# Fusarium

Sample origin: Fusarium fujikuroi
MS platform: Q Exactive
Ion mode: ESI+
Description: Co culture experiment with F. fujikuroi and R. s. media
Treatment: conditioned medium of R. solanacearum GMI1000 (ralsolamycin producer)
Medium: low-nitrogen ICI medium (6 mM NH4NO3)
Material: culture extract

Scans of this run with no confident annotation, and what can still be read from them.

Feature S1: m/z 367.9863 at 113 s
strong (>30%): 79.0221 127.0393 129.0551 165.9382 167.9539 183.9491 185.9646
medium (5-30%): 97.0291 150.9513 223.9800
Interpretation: Small ions: 129.0551 C6H9O3+, 97.0291 C5H5O2+. Tentative formulas, best first: C9H12N3O7P2S+, score 0.17. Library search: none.

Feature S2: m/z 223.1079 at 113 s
strong (>30%): 120.0812 [C8H10N+] 165.0068
medium (5-30%): 90.0558 [C3H8NO2+] 91.0590 99.0448 [C5H7O2+] 105.0376 121.0846 141.0549 [C7H9O3+] 144.0658 [C6H10NO3+] 175.0868 [C10H11N2O+]
Interpretation: Likely formula C11H14N2O3 ([M+H]+, ion C11H15N2O3+).

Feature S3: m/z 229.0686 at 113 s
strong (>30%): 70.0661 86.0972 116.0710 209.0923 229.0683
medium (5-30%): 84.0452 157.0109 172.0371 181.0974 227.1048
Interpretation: Small ions: 84.0452 C4H6NO+, 70.0661 C4H8N+. Formula: undetermined. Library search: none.

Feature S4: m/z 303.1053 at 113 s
strong (>30%): 231.0475 [C7H12NaO7+] 303.1051 [precursor]
medium (5-30%): 116.0710 227.1026 239.1030
weak (<5%): 62.0196 223.9431 232.0508 233.0454 285.0601
Interpretation: Tentative composition C11H20NaO8+. A better scan would help confirm this.

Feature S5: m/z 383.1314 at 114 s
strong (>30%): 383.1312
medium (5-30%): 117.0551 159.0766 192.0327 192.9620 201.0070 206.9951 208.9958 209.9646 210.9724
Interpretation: Tentative composition C16H24NaO9+. This ion alone may not settle the call.

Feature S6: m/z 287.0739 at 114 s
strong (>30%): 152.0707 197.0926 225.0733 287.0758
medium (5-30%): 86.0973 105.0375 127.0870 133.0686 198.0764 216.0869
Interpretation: Small ions: 86.0973 C5H12N+. Formula: undetermined. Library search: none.

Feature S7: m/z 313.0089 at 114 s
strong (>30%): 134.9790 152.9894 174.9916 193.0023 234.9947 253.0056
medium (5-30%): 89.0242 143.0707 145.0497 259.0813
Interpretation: Small ions: 89.0242 C3H5O3+. Formula: undetermined. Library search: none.

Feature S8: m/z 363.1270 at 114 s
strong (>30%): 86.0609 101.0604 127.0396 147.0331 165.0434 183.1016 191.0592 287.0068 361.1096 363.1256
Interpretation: Small ions: 127.0396 C6H7O3+, 101.0604 C5H9O2+, 86.0609 C4H8NO+. Formula: undetermined. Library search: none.

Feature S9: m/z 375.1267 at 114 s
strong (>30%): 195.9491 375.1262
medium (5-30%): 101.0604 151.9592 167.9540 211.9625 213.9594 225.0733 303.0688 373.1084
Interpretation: Small ions: 101.0604 C5H9O2+. Tentative formulas, best first: C14H24NaO10+, score 0.11. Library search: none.

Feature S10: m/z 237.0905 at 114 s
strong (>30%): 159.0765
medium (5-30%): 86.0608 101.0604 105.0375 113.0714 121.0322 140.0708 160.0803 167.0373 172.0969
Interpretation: Tentative formulas, best first: C8H17N2O4S+, score 0.52. The first would be C8H16N2O4S as [M+H]+. Under C8H17N2O4S+: fragment formulas: 172.0969 C8H14NO3+, 167.0373 C5H11O4S+, 159.0765 C6H11N2O3+, 140.0708 C7H10NO2+, 121.0322 C4H9O2S+, 113.0714 C5H9N2O+, 105.0375 C4H9OS+, 101.0604 C5H9O2+, 86.0608 C4H8NO+. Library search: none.

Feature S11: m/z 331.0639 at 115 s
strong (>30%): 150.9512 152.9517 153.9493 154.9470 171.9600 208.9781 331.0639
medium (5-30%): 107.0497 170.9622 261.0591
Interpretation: Reads as inorganic or metal-containing ion.

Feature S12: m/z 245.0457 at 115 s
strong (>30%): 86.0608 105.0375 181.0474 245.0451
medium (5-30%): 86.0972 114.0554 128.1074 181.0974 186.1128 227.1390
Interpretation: Small ions: 114.0554 C5H8NO2+, 86.0608 C4H8NO+. Formula: undetermined. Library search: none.

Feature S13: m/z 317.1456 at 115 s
strong (>30%): 159.0765 [C6H11N2O3+]
medium (5-30%): 113.0714 [C5H9N2O+] 160.0797 241.0119 245.0637 247.0609
weak (<5%): 70.0661 [C4H8N+] 100.0764 [C5H10NO+] 159.0069 180.9843
Interpretation: Tentative composition C12H21N4O6+.

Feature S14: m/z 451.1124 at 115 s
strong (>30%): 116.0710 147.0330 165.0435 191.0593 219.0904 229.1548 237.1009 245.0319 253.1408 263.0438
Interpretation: Small ions: 116.0710 C5H10NO2+. Tentative formulas, best first: C16H24N2O11P+, score 0.11. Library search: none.

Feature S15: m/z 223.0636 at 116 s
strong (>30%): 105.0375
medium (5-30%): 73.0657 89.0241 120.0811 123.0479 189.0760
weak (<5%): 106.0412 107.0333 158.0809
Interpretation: Mass differences fit H2S to 189.0760. Small ions: 120.0811 C8H10N+, 89.0241 C3H5O3+, 73.0657 C4H9O+. Formula: undetermined. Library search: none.
